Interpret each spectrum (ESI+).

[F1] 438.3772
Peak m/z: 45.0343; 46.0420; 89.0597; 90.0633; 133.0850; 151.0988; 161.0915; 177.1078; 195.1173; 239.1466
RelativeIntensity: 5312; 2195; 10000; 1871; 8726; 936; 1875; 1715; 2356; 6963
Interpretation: [M+NH4]+ of C23H48O6; a weak lead is 2-[2-[2-[2-(2-tridecoxyethoxy)ethoxy]ethoxy]ethoxy]ethanol, CCCCCCCCCCCCCOCCOCCOCCOCCOCCO or something close to it. Class: Organooxygen compounds.
Candidates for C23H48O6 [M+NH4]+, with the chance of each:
- 2-[2-[2-[2-(2-tridecoxyethoxy)ethoxy]ethoxy]ethoxy]ethanol, CCCCCCCCCCCCCOCCOCCOCCOCCOCCO: 0.35
- CCCCCCCCCCCC(C)OCCOCCOCCOCCOCCO (in silico): 0.05
- none of these: 0.60
Peaks:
- 239.1466 C10H23O6+
- 45.0343 C2H5O+

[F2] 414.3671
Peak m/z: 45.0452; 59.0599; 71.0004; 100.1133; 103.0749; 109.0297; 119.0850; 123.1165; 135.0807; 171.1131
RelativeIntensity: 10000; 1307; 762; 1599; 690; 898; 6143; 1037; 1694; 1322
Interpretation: By mass alone: 100.1133 C6H14N+, 59.0599 C2H7N2+. Candidate ion formulas, none certain: C23H48N3O3+ 0.30.

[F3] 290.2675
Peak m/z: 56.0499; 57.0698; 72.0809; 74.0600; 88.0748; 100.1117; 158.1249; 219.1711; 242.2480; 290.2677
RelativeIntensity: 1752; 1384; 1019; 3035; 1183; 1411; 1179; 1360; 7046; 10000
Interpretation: [M+H]+ of C16H35NO3; a weak lead is N,N-bis(2-hydroxyethyl)dodecan-1-amine oxide, CCCCCCCCCCCC[N+]([O-])(CCO)CCO or something close to it.
Candidates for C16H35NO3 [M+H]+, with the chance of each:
- N,N-bis(2-hydroxyethyl)dodecan-1-amine oxide, CCCCCCCCCCCC[N+]([O-])(CCO)CCO: 0.56
- none of these: 0.44
Peaks:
- 290.2677 precursor
- 242.2480 C15H32NO+ (CH4O2 lost)
- 100.1117 C6H14N+
- 88.0748 C4H10NO+
- 74.0600 C3H8NO+
- 72.0809 C4H10N+
- 57.0698 C4H9+
- 56.0499 C3H6N+

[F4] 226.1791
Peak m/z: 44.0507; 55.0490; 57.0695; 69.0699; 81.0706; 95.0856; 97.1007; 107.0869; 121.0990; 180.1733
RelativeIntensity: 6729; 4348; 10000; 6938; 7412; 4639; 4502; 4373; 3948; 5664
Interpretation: Ion C13H24NO2+, likely [M+H]+ of C13H23NO2; structure open.
Peaks:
- 180.1733 C12H22N+ (CH2O2 lost)
- 107.0869 C8H11+
- 97.1007 C7H13+
- 95.0856 C7H11+
- 81.0706 C6H9+
- 69.0699 C5H9+
- 57.0695 C4H9+
- 44.0507 C2H6N+

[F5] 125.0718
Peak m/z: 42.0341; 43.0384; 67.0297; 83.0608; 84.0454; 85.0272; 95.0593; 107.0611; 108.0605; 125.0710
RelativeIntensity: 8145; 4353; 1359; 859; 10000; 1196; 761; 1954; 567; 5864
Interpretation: Best ion formula, uncertain: C6H9N2O+. A better scan would help confirm this.
Peaks:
- 125.0710 precursor
- 107.0611 C6H7N2+ (H2O lost)
- 95.0593 C5H7N2+ (CH2O lost)
- 84.0454 C4H6NO+ (C2H3N lost)
- 83.0608 C4H7N2+ (C2H2O lost)
- 67.0297 C3H3N2+ (C3H6O lost)
- 42.0341 C2H4N+ (C4H5NO lost)

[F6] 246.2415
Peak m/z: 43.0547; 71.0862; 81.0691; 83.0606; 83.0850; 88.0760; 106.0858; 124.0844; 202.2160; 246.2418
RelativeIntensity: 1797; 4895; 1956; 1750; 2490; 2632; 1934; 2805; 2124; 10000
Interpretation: Ion C14H32NO2+, likely [M+H]+ of C14H31NO2; structure open.
Candidates, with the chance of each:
- 2-[decyl(2-hydroxyethyl)amino]ethanol, CCCCCCCCCCN(CCO)CCO as [M+H]+: 0.34
- Myristic acid, CCCCCCCCCCCCCC(=O)O as [M+NH4]+: 0.09
- none of these: 0.57
Peaks:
- 246.2418 precursor
- 202.2160 C12H28NO+ (C2H4O lost)
- 106.0858 C4H12NO2+
- 88.0760 C4H10NO+
- 83.0850 C6H11+
- 81.0691 C6H9+
- 71.0862 C5H11+
- 43.0547 C3H7+

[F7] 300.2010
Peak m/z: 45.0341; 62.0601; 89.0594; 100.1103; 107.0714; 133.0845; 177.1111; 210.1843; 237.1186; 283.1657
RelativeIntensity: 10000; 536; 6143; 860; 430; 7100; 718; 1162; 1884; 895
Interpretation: [M+NH4]+ of C12H26O7, probably Hexaethylene glycol, OCCOCCOCCOCCOCCOCCO.
Candidates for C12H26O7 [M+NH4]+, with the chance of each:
- Hexaethylene glycol, OCCOCCOCCOCCOCCOCCO: 0.89
- none of these: 0.11
Peaks:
- 133.0845 C6H13O3+ (*CCOCCOCCO)
- 107.0714 C4H11O3+ (*OCCOCCO)
- 89.0594 C4H9O2+ (*CCOCCO)
- 45.0341 C2H5O+

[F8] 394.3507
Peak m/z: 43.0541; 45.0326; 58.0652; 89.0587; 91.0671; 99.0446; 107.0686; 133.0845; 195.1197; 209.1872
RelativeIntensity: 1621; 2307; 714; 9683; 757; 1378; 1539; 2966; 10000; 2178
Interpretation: Ion C21H48NO5+, likely [M+NH4]+ of C21H44O5; structure open. Class: Organooxygen compounds.
Candidates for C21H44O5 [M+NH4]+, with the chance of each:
- 2-[2-[2-(2-tridecoxyethoxy)ethoxy]ethoxy]ethanol, CCCCCCCCCCCCCOCCOCCOCCOCCO: 0.16
- CCCCCCCCCCCC(C)OCCOCCOCCOCCO (in silico): 0.03
- none of these: 0.81
Peaks:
- 107.0686 C4H11O3+
- 99.0446 C5H7O2+
- 45.0326 C2H5O+
- 43.0541 C3H7+

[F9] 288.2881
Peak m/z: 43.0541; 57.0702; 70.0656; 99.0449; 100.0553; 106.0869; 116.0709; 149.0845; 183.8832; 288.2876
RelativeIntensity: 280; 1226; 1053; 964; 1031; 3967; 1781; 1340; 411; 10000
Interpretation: Best ion formula, uncertain: C17H38NO2+.
Candidates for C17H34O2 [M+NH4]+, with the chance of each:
- Methyl hexadecanoate, CCCCCCCCCCCCCCCC(=O)OC: 0.29
- FA 17:0, CCCCCCCCCCCCCCCCC(=O)O: 0.05
- methyl 9,13-dimethyltetradecanoate, COC(=O)CCCCCCCC(C)CCCC(C)C: 0.04
- none of these: 0.62
Peaks:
- 288.2876 precursor
- 106.0869 C4H12NO2+
- 70.0656 C4H8N+
- 57.0702 C4H9+
- 43.0541 C3H7+

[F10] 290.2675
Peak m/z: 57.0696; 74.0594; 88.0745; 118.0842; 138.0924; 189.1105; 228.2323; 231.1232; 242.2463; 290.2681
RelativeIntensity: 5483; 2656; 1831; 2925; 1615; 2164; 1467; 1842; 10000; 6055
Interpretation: Best ion formula, uncertain: C16H36NO3+.
Peaks:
- 290.2681 precursor
- 242.2463 C15H32NO+ (CH4O2 lost)
- 228.2323 C14H30NO+ (C2H6O2 lost)
- 88.0745 C4H10NO+
- 74.0594 C3H8NO+
- 57.0696 C4H9+

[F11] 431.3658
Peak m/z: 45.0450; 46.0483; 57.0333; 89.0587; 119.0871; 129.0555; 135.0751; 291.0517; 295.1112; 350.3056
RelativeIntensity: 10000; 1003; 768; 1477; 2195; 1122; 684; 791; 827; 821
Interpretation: By mass alone: 89.0587 C4H9O2+, 57.0333 C3H5O+.

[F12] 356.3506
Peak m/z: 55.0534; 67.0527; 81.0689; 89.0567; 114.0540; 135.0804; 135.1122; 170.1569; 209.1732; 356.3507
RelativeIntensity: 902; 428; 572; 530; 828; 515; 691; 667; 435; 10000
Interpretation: Best ion formula, uncertain: C22H46NO2+.

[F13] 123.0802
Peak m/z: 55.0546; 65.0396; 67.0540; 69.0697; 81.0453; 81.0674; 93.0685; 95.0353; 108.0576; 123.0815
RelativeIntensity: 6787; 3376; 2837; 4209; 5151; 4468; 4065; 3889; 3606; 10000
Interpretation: Best ion formula, uncertain: C8H11O+.
Candidates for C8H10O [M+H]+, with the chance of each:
- 6-methyl-3-oxatetracyclo[3.2.1.01,6.02,4]octane, CC12CC13CC2C1OC13: 0.11
- 3-ethenyl-5-methoxycyclopentyne, C=CC1C#CC(OC)C1: 0.06
- 4-methyl-3,4-dihydro-2H-cyclopenta[b]furan, CC1C=CC2=C1CCO2: 0.05
- 6-prop-1-ynyl-3-oxabicyclo[3.1.0]hexane, CC#CC1C2COCC12: 0.04
- tetracyclo[5.1.0.01,3.04,6]octan-5-ol, OC1C2C1C1CC13CC23: 0.03
- none of these: 0.71
Peaks:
- 123.0815 precursor
- 93.0685 C7H9+ (CH2O lost)
- 69.0697 C5H9+ (C3H2O lost)
- 67.0540 C5H7+ (C3H4O lost)
- 65.0396 C5H5+ (C3H6O lost)
- 55.0546 C4H7+ (C4H4O lost)

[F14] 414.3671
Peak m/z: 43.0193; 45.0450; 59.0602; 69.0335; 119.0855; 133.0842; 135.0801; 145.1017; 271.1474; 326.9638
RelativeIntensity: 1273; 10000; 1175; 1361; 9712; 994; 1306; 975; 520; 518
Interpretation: By mass alone: 145.1017 C11H13+, 59.0602 C2H7N2+, 43.0193 C2H3O+. Candidate ion formulas, none certain: C23H48N3O3+ 0.32.

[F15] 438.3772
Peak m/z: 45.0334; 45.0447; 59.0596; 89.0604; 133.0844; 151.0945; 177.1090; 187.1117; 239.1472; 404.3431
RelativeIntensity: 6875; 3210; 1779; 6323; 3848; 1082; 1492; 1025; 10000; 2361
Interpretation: [M+NH4]+ of C23H48O6; a weak lead is 2-[2-[2-[2-(2-tridecoxyethoxy)ethoxy]ethoxy]ethoxy]ethanol, CCCCCCCCCCCCCOCCOCCOCCOCCOCCO or something close to it. Class: Organooxygen compounds.
Candidates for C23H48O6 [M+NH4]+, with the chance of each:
- 2-[2-[2-[2-(2-tridecoxyethoxy)ethoxy]ethoxy]ethoxy]ethanol, CCCCCCCCCCCCCOCCOCCOCCOCCOCCO: 0.35
- CCCCCCCCCCCC(C)OCCOCCOCCOCCOCCO (in silico): 0.05
- none of these: 0.60
Peaks:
- 239.1472 C10H23O6+
- 45.0334 C2H5O+

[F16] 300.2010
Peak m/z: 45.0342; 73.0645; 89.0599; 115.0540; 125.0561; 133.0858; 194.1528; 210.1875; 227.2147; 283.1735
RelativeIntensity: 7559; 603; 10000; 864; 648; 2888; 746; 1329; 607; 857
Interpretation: [M+NH4]+ of C12H26O7, probably Hexaethylene glycol, OCCOCCOCCOCCOCCOCCO.
Candidates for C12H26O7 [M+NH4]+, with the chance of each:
- Hexaethylene glycol, OCCOCCOCCOCCOCCOCCO: 0.89
- none of these: 0.11
Peaks:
- 283.1735 C12H27O7+ (NH3 lost)
- 133.0858 C6H13O3+ (*CCOCCOCCO)
- 115.0540 C9H7+
- 89.0599 C4H9O2+ (*CCOCCO)
- 73.0645 C4H9O+
- 45.0342 C2H5O+

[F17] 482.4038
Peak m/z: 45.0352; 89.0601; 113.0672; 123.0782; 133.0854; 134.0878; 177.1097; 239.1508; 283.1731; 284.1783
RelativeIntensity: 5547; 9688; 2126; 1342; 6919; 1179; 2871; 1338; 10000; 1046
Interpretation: By mass alone: 89.0601 C4H9O2+.

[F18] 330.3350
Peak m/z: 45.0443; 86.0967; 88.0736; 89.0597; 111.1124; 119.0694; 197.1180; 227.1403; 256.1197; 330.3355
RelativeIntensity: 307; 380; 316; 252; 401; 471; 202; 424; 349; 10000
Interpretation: By mass alone: 119.0694 C5H11O3+, 89.0597 C4H9O2+, 86.0967 C5H12N+.

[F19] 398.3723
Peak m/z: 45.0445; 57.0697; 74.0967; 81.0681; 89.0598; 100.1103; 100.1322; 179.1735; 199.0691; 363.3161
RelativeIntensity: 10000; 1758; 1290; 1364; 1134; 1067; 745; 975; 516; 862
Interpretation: By mass alone: 89.0598 C4H9O2+, 74.0967 C4H12N+, 57.0697 C4H9+. Candidate ion formulas, none certain: C23H48N3O2+ 0.48.

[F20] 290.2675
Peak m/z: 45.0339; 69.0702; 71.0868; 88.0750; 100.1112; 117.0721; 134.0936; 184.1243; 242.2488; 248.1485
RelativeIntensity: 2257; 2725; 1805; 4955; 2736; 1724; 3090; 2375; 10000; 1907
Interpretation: By mass alone: 100.1112 C6H14N+, 88.0750 C4H10NO+, 71.0868 C5H11+, 69.0702 C5H9+, 45.0339 C2H5O+. Candidate ion formulas, none certain: C16H36NO3+ 0.42.

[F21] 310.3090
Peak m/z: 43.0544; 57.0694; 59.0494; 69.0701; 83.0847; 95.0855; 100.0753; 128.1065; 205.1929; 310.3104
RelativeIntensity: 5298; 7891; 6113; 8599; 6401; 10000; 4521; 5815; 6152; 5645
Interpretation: Tentatively the lipid FA 20:1 amide (C20H39NO, [M+H]+).
Peaks:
- 310.3104 precursor
- 128.1065 C7H14NO+
- 100.0753 C5H10NO+
- 95.0855 C7H11+
- 83.0847 C6H11+
- 69.0701 C5H9+
- 59.0494 C3H7O+
- 57.0694 C4H9+
- 43.0544 C3H7+

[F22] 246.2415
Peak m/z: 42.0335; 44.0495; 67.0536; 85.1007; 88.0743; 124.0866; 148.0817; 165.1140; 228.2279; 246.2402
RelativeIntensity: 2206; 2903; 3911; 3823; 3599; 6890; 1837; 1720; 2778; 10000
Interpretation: Ion C14H32NO2+, likely [M+H]+ of C14H31NO2; structure open.
Candidates, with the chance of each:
- 2-[decyl(2-hydroxyethyl)amino]ethanol, CCCCCCCCCCN(CCO)CCO as [M+H]+: 0.35
- Myristic acid, CCCCCCCCCCCCCC(=O)O as [M+NH4]+: 0.10
- none of these: 0.55
Peaks:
- 246.2402 precursor
- 88.0743 C4H10NO+
- 85.1007 C6H13+
- 67.0536 C5H7+
- 44.0495 C2H6N+
- 42.0335 C2H4N+

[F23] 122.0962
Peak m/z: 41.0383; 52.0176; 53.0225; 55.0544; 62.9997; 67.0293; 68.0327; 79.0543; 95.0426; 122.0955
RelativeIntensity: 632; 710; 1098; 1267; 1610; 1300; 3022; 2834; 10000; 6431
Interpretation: Best ion formula, uncertain: C8H12N+.

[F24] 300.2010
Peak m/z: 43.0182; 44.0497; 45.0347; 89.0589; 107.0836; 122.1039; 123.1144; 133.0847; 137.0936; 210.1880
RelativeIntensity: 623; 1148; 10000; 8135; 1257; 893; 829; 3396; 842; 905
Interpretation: [M+NH4]+ of C12H26O7, probably Hexaethylene glycol, OCCOCCOCCOCCOCCOCCO.
Candidates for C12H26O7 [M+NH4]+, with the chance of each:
- Hexaethylene glycol, OCCOCCOCCOCCOCCOCCO: 0.88
- none of these: 0.12
Peaks:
- 133.0847 C6H13O3+ (*CCOCCOCCO)
- 89.0589 C4H9O2+ (*CCOCCO)
- 45.0347 C2H5O+
- 43.0182 C2H3O+

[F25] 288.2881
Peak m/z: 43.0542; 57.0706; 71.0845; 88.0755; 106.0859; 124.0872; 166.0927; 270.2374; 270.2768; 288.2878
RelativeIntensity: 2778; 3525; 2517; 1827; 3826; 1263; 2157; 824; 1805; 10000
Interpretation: Ion formula C17H38NO2+; adduct and structure open.
Candidates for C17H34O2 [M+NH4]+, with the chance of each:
- Methyl hexadecanoate, CCCCCCCCCCCCCCCC(=O)OC: 0.22
- FA 17:0, CCCCCCCCCCCCCCCCC(=O)O: 0.07
- none of these: 0.71
Peaks:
- 288.2878 precursor
- 270.2768 C17H36NO+ (H2O lost)
- 106.0859 C4H12NO2+
- 88.0755 C4H10NO+
- 71.0845 C5H11+
- 57.0706 C4H9+
- 43.0542 C3H7+

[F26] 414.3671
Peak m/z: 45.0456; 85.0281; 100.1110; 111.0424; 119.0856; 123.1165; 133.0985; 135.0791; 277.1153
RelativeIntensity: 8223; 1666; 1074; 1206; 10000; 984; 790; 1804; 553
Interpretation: Candidate ion formulas, none certain: C23H48N3O3+ 0.53. If right, neutral C23H47N3O3, [M+H]+. If C23H48N3O3+: fragment formulas: 133.0985 C5H13N2O2+, 123.1165 C9H15+, 119.0856 C9H11+, 100.1110 C6H14N+, 85.0281 C4H5O2+.

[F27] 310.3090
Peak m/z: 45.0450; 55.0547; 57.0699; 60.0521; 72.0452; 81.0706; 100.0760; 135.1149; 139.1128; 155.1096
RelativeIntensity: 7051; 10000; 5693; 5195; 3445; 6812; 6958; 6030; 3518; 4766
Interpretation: Ion C20H40NO+, likely [M+H]+ of C20H39NO; structure open.
Candidates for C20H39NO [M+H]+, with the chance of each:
- N-[(Z)-octadec-9-enyl]acetamide, CCCCCCCCC=CCCCCCCCCNC(C)=O: 0.04
- none of these: 0.96
Peaks:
- 139.1128 C9H15O+
- 100.0760 C5H10NO+
- 81.0706 C6H9+
- 72.0452 C3H6NO+
- 57.0699 C4H9+
- 55.0547 C4H7+

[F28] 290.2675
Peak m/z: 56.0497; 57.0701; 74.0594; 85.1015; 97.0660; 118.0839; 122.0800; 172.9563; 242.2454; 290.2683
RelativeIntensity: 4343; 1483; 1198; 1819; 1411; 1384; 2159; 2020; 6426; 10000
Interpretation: [M+H]+ of C16H35NO3; a weak lead is N,N-bis(2-hydroxyethyl)dodecan-1-amine oxide, CCCCCCCCCCCC[N+]([O-])(CCO)CCO or something close to it.
Candidates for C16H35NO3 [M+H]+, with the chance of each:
- N,N-bis(2-hydroxyethyl)dodecan-1-amine oxide, CCCCCCCCCCCC[N+]([O-])(CCO)CCO: 0.61
- none of these: 0.39
Peaks:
- 290.2683 precursor
- 242.2454 C15H32NO+ (CH4O2 lost)
- 122.0800 C4H12NO3+
- 97.0660 C6H9O+
- 85.1015 C6H13+
- 74.0594 C3H8NO+
- 57.0701 C4H9+
- 56.0497 C3H6N+

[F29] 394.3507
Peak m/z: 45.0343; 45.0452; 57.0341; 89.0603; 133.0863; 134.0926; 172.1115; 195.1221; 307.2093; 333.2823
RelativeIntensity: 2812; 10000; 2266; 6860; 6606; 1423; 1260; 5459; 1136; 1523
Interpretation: By mass alone: 89.0603 C4H9O2+, 57.0341 C3H5O+, 45.0343 C2H5O+.

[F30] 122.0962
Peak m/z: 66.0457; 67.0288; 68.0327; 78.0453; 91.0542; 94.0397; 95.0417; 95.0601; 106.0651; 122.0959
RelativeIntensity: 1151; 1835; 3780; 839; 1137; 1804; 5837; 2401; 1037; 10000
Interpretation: Ion C8H12N+, likely [M+H]+ of C8H11N; structure open.

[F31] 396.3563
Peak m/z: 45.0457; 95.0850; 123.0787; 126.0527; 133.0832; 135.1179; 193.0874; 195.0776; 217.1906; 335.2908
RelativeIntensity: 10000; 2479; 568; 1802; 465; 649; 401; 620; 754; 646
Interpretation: By mass alone: 135.1179 C10H15+. Candidate ion formulas, none certain: C23H46N3O2+ 0.22.

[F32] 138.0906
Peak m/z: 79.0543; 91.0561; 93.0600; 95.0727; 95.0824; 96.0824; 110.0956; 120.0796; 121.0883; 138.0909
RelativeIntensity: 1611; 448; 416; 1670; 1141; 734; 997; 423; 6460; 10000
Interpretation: Ion C8H12NO+, likely [M+H]+ of C8H11NO; structure open.
Candidates, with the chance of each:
- 2,4,6-Trimethylpyridine 1-oxide, Cc1cc(C)[n+]([O-])c(C)c1 as [M+H]+: 0.25
- 1-hydroxy-2,4,5-trimethylpyridin-1-ium, Cc1cc(C)[n+](O)cc1C as [M]+: 0.13
- 1-hydroxy-2,3,6-trimethylpyridin-1-ium, Cc1ccc(C)[n+](O)c1C as [M]+: 0.09
- 1-hydroxy-2,3,4-trimethylpyridin-1-ium, Cc1cc[n+](O)c(C)c1C as [M]+: 0.07
- 2,3,5-trimethyl-1-oxidopyridin-1-ium, Cc1cc(C)c(C)[n+]([O-])c1 as [M+H]+: 0.04
- none of these: 0.42
Peaks:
- 138.0909 precursor
- 120.0796 C8H10N+ (H2O lost)
- 110.0956 C7H12N+ (CO lost)
- 79.0543 C6H7+ (C2H5NO lost)

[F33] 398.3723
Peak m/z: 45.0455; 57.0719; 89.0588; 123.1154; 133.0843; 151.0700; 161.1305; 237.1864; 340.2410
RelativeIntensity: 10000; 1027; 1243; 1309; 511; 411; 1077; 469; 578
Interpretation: By mass alone: 89.0588 C4H9O2+. Candidate ion formulas, none certain: C23H48N3O2+ 0.27.

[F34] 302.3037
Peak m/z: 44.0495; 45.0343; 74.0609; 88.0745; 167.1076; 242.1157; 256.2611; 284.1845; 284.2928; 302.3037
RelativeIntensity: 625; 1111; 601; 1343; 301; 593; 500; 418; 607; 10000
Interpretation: Ion C18H40NO2+, likely [M+H]+ of C18H39NO2; structure open.
Candidates, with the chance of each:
- stearic acid, CCCCCCCCCCCCCCCCCC(=O)O as [M+NH4]+: 0.07
- 2,2'-(Tetradecylimino)diethanol, CCCCCCCCCCCCCCN(CCO)CCO as [M+H]+: 0.04
- none of these: 0.89
Peaks:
- 302.3037 precursor
- 284.2928 C18H38NO+ (H2O lost)
- 256.2611 C16H34NO+ (C2H6O lost)
- 88.0745 C4H10NO+
- 74.0609 C3H8NO+
- 45.0343 C2H5O+
- 44.0495 C2H6N+

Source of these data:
Species: Homo sapiens
Acquired on: 6545 Q-TOF LC/MS
Study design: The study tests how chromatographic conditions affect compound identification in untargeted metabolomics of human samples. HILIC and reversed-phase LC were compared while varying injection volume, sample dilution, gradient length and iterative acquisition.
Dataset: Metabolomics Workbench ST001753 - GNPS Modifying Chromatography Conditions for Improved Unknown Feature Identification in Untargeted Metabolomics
Keywords: GNPS
